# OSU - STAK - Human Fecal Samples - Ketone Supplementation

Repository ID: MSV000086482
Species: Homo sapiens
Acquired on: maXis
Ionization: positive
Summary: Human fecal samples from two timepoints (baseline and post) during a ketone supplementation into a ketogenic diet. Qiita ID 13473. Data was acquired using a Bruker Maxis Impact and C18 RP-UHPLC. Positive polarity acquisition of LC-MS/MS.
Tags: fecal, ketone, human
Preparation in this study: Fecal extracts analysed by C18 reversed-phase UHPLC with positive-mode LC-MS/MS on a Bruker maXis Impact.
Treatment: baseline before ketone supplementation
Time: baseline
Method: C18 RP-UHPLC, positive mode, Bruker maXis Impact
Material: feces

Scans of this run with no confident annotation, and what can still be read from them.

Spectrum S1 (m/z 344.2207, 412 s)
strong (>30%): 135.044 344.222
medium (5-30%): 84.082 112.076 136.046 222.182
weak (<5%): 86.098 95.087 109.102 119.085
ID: [M+H]+ of C21H29NO3; a weak lead is Piperolein B, O=C(CCCCCCC=Cc1ccc2c(c1)OCO2)N1CCCCC1 or something close to it. Class: Benzodioxoles. This scan alone may not settle the call. Confidence 0.55.
Annotated peaks: 344.222 C21H30NO3+ precursor; 135.044 C8H7O2+; 119.085 C9H11+; 112.076 C6H10NO+; 109.102 C8H13+
Ranked candidates for C21H29NO3 [M+H]+: Piperolein B, O=C(CCCCCCC=Cc1ccc2c(c1)OCO2)N1CCCCC1 38%; something else 62%

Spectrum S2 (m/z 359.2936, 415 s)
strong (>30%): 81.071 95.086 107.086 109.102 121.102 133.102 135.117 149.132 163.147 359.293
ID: Tentatively Lithocholic acid, CC(CCC(=O)O)C1CCC2C3CCC4CC(O)CCC4(C)C3CCC12C (C24H40O3, [M+H-H2O]+). Class: Steroids and steroid derivatives. Confidence 0.59.
Annotated peaks: 359.293 C24H39O2+ precursor; 163.147 C12H19+; 149.132 C11H17+; 135.117 C10H15+; 133.102 C10H13+; 121.102 C9H13+; 109.102 C8H13+; 107.086 C8H11+; 95.086 C7H11+
Ranked candidates for C24H40O3 [M+H-H2O]+: Lithocholic acid, CC(CCC(=O)O)C1CCC2C3CCC4CC(O)CCC4(C)C3CCC12C 59%; CC(CCC(=O)O)C1CCC2C3CCC4CCCC(O)C4(C)C3CCC12C 4%; 7alpha-Hydroxy-5beta-cholan-24-oic Acid, CC(CCC(=O)O)C1CCC2C3C(O)CC4CCCCC4(C)C3CCC12C 3%; something else 34%

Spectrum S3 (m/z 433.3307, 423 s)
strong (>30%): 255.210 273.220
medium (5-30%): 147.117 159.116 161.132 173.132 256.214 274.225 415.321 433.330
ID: [M+H]+ of C27H44O4; a weak lead is Barbourgenin, CC1C2C(CC3C4CCC5CC(O)CCC5(C)C4CCC32C)OC12CCC(CO)CO2 or something close to it. Confidence 0.50.
Annotated peaks: 433.330 C27H45O4+ precursor; 415.321 C27H43O3+; 273.220 C19H29O+; 255.210 C19H27+; 173.132 C13H17+; 161.132 C12H17+; 159.116 C12H15+; 147.117 C11H15+

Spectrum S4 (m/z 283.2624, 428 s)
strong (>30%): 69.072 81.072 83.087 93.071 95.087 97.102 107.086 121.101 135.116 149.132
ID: Composition C18H35O2+; not identified further. This scan alone may not settle the call. Confidence 0.98.
Annotated peaks: 149.132 C11H17+; 135.116 C10H15+; 121.101 C9H13+; 107.086 C8H11+; 97.102 C7H13+

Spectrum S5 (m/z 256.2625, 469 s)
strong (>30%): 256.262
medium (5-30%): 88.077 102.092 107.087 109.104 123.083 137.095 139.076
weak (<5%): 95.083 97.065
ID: Composition C16H34NO+; not identified further. This scan alone may not settle the call.

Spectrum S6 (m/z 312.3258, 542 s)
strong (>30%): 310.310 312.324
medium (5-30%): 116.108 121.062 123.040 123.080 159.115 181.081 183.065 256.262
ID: Tentative composition C20H42NO+.

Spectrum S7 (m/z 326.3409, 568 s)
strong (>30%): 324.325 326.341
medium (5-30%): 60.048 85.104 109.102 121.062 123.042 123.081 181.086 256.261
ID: Tentative composition C21H44NO+.

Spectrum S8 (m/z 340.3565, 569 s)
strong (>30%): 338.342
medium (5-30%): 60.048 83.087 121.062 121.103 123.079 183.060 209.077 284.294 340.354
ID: Tentative composition C22H46NO+. This scan alone may not settle the call.
